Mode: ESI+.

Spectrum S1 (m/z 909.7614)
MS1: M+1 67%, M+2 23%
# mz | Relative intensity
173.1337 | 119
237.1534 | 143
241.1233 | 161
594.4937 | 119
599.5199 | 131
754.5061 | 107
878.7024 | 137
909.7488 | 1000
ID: Best ion formula, uncertain: C57H101N2O6+. This ion alone may not settle the call. (p = 0.84). Retention 475 s. Energy setting: 20.

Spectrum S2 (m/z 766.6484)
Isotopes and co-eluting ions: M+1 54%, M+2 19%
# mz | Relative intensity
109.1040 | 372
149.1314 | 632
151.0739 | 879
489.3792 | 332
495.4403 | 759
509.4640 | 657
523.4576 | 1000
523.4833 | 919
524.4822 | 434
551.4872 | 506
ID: Best ion formula, uncertain: C53H84NO2+. A better scan would help confirm this. (p = 0.83). Retention 488 s. Energy setting: 20.

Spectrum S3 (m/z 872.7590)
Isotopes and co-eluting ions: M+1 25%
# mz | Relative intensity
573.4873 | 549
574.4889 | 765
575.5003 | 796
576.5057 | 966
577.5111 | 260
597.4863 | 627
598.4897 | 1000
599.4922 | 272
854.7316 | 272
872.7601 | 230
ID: Best ion formula, uncertain: C55H100NO6+. The selected precursor is its M+2 isotope peak. (p = 0.78). Retention 492 s. Energy setting: 20.

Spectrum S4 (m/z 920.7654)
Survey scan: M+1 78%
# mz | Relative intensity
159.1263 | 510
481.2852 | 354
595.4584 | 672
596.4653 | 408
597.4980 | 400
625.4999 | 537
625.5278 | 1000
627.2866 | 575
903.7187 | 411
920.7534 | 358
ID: Best ion formula, uncertain: C59H102NO6+. (p = 0.85). Retention 485 s. Energy setting: 20.

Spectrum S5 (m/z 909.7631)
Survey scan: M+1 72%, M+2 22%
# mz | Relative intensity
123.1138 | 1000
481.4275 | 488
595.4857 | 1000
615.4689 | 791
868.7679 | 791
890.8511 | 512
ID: Best ion formula, uncertain: C57H101N2O6+. This ion alone may not settle the call. (p = 0.90). Retention 477 s. Energy setting: 20.

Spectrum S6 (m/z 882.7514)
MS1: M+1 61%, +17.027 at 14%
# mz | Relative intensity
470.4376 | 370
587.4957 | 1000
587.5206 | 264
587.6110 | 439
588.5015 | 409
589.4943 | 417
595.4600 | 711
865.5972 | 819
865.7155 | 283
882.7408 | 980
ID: Best ion formula, uncertain: C56H100NO6+. Likely class: Glycerolipids. (p = 0.83). Retention 490 s. Energy setting: 20.

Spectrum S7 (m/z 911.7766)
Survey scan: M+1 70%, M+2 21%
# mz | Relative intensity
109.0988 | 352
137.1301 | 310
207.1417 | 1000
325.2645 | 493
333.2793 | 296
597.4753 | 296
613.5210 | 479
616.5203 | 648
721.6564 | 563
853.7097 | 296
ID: Ion formula C57H103N2O6+; adduct and structure open. This ion alone may not settle the call. (p = 0.92). Retention 492 s. Energy setting: 20.

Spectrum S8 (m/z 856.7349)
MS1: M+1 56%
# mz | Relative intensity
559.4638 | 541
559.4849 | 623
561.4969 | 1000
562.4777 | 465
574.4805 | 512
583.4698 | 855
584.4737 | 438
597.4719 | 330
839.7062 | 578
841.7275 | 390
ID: Precursor loses NH3 to 839.7062. Best ion formula, uncertain: C54H98NO6+. Likely class: Glycerolipids. (p = 0.86). Retention 483 s. Energy setting: 20.

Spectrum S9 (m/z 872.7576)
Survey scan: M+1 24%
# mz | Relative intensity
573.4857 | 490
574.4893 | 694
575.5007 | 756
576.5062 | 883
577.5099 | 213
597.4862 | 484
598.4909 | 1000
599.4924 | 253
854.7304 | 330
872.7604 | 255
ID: Best ion formula, uncertain: C55H100NO6+. The selected precursor is its M+2 isotope peak. (p = 0.87). Retention 494 s. Energy setting: 20.

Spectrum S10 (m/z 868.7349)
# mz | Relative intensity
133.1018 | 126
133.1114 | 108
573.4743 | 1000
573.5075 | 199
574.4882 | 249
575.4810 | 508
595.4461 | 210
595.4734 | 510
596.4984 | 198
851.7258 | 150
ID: Best ion formula, uncertain: C55H98NO6+. Likely class: Glycerolipids. (p = 0.86). Retention 483 s. Energy setting: 20.

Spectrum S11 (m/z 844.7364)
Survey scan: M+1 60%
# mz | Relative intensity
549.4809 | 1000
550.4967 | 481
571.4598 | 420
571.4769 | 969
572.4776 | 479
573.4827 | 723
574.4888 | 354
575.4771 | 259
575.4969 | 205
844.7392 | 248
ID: Ion formula C53H98NO6+; adduct and structure open. Likely class: Glycerolipids. (p = 0.95). Retention 487 s. Energy setting: 20.

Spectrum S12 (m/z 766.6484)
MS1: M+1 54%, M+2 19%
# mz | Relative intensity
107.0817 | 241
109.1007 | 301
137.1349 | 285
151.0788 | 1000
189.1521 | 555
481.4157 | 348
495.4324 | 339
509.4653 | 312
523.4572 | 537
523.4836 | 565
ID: Best ion formula, uncertain: C53H84NO2+. A better scan would help confirm this. Much of the strong signal is not assigned to this ion. Retention 488 s. Energy setting: 20.

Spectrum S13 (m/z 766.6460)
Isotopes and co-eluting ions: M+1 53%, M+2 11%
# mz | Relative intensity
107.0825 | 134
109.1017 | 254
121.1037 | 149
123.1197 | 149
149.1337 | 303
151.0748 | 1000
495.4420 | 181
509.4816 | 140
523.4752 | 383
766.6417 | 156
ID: Best ion formula, uncertain: C53H84NO2+. A better scan would help confirm this. (p = 0.83). Retention 486 s. Energy setting: 20.

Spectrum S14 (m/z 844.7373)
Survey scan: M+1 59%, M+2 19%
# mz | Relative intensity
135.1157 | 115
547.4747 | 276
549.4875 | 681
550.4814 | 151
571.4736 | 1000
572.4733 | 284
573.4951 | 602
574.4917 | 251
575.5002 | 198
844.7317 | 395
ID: Ion formula C53H98NO6+; adduct and structure open. A better scan would help confirm this. (p = 0.97). Retention 486 s. Energy setting: 20.

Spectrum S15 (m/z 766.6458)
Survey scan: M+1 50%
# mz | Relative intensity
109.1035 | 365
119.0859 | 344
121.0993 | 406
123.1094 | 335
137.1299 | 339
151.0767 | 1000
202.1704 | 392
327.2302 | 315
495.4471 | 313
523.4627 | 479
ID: Best ion formula, uncertain: C53H84NO2+. A better scan would help confirm this. Much of the strong signal is not assigned to this ion. Retention 485 s. Energy setting: 20.

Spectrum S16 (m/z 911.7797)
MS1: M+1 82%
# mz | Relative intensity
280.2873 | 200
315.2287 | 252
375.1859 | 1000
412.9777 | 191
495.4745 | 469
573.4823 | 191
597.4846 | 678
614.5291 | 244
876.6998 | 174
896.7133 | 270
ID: Ion formula C57H103N2O6+; adduct and structure open. This ion alone may not settle the call. (p = 0.94). Retention 489 s. Energy setting: 20.

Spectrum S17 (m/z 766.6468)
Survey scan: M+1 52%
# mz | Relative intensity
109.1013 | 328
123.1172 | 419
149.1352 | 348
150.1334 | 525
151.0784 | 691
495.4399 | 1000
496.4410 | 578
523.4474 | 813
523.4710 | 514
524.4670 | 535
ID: Best ion formula, uncertain: C46H88NO7+. (p = 0.58). Retention 490 s. Energy setting: 20.

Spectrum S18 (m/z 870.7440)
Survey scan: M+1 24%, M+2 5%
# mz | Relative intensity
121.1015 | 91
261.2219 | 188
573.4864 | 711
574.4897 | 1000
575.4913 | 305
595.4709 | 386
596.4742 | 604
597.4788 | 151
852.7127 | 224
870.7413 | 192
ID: Ion formula C55H98NO6+; adduct and structure open. Likely class: Glycerolipids. The selected precursor is its M+2 isotope peak. (p = 0.91). Retention 476 s. Energy setting: 20.

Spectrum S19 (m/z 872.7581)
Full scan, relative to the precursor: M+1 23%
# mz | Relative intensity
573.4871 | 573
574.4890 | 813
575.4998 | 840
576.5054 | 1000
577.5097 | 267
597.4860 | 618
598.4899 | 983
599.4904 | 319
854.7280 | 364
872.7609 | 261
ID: Best ion formula, uncertain: C55H100NO6+. Likely class: Glycerolipids. The selected precursor is its M+2 isotope peak. (p = 0.85). Retention 493 s. Energy setting: 20.

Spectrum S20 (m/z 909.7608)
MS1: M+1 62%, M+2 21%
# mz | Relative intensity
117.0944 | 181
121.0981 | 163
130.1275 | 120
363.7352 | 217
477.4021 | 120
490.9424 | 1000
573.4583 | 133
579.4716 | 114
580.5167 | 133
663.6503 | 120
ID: Ion formula C57H101N2O6+; adduct and structure open. This ion alone may not settle the call. Retention 480 s. Energy setting: 20.

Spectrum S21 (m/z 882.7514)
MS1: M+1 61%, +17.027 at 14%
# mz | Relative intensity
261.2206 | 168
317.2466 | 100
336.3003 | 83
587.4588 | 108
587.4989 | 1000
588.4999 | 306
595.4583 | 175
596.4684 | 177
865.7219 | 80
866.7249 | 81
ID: Best ion formula, uncertain: C56H100NO6+. Retention 490 s. Energy setting: 20.

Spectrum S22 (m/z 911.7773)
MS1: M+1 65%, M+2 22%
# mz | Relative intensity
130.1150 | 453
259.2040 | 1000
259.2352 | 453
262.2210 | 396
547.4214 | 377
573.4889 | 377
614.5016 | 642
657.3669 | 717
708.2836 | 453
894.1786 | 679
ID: Ion formula C57H103N2O6+; adduct and structure open. This ion alone may not settle the call. Much of the strong signal is not assigned to this ion. Retention 494 s. Energy setting: 20.

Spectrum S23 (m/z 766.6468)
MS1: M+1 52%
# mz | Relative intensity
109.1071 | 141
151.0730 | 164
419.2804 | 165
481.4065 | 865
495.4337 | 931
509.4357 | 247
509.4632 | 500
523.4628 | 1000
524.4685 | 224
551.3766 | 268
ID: Best ion formula, uncertain: C53H84NO2+. A better scan would help confirm this. Much of the strong signal is not assigned to this ion. Retention 490 s. Energy setting: 20.

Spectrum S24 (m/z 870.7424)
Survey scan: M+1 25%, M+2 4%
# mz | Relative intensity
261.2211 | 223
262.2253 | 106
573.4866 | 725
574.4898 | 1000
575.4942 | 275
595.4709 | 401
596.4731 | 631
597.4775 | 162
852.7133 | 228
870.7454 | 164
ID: Ion formula C55H98NO6+; adduct and structure open. Likely class: Glycerolipids. The selected precursor is its M+2 isotope peak. (p = 0.93). Retention 475 s. Energy setting: 20.

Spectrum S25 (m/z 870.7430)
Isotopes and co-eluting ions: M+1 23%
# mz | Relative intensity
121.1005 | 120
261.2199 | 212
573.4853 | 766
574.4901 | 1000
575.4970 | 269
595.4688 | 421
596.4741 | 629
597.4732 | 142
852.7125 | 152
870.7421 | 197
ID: Best ion formula, uncertain: C55H98NO6+. Retention 479 s. Energy setting: 20.

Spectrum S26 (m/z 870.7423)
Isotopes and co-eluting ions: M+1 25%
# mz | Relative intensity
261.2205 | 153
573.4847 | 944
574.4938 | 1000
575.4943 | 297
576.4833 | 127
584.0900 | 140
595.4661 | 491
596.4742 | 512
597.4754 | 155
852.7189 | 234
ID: Likely formula C55H96O6 ([M+NH4]+, ion C55H100NO6+). Likely class: Glycerolipids. A better scan would help confirm this. (p = 0.89). Retention 481 s. Energy setting: 20.

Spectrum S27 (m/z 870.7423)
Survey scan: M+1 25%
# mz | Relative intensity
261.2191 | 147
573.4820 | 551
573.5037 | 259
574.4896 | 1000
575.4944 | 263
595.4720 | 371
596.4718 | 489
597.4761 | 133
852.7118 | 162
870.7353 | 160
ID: Ion formula C55H98NO6+; adduct and structure open. Likely class: Glycerolipids. The selected precursor is its M+2 isotope peak. (p = 0.91). Retention 480 s. Energy setting: 20.

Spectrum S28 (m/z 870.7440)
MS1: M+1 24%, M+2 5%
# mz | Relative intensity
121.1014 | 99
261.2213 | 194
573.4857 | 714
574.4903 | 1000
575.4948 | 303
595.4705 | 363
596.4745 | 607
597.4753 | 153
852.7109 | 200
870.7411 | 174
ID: Ion formula C55H98NO6+; adduct and structure open. Likely class: Glycerolipids. The selected precursor is its M+2 isotope peak. (p = 0.93). Retention 477 s. Energy setting: 20.

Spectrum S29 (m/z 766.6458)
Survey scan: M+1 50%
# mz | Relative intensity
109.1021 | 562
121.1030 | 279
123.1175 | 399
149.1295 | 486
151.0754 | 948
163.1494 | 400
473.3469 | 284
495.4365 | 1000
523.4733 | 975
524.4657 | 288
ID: Best ion formula, uncertain: C53H84NO2+. A better scan would help confirm this. Much of the strong signal is not assigned to this ion. Retention 485 s. Energy setting: 20.

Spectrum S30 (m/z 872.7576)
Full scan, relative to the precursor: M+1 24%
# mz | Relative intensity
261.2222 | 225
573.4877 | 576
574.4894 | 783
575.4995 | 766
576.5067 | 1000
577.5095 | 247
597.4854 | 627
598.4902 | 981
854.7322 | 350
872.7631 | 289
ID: Best ion formula, uncertain: C55H100NO6+. Retention 494 s. Energy setting: 20.

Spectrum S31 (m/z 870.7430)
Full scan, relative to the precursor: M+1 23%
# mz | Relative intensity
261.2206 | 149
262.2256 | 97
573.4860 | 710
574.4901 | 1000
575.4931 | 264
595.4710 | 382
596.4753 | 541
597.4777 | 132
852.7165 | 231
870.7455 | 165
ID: Best ion formula, uncertain: C55H98NO6+. Retention 478 s. Energy setting: 20.

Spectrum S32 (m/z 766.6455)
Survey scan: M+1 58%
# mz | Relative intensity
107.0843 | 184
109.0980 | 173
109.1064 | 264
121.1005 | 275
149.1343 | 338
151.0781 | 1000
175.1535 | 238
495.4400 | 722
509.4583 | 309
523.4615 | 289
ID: Best ion formula, uncertain: C53H84NO2+. A better scan would help confirm this. Much of the strong signal is not assigned to this ion. Retention 487 s. Energy setting: 20.

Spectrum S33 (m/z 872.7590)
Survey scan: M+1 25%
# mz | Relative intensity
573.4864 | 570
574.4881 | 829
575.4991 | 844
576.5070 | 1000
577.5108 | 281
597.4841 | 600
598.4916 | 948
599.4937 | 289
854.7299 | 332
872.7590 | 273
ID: Best ion formula, uncertain: C55H100NO6+. Likely class: Glycerolipids. The selected precursor is its M+2 isotope peak. (p = 0.84). Retention 491 s. Energy setting: 20.

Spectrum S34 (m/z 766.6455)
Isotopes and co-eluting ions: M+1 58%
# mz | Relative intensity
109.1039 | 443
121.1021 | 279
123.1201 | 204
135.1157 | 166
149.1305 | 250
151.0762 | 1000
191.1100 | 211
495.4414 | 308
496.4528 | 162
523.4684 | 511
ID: Best ion formula, uncertain: C53H84NO2+. A better scan would help confirm this. (p = 0.83). Retention 487 s. Energy setting: 20.

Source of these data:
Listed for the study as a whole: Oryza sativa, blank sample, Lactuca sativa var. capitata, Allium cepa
Mass spectrometer: Waters Xevo G2 Q-Tof
Sample: tissue: fruit storage parenchyma(fruit flesh); organism: Cucurbita pepo var. melopepo
Data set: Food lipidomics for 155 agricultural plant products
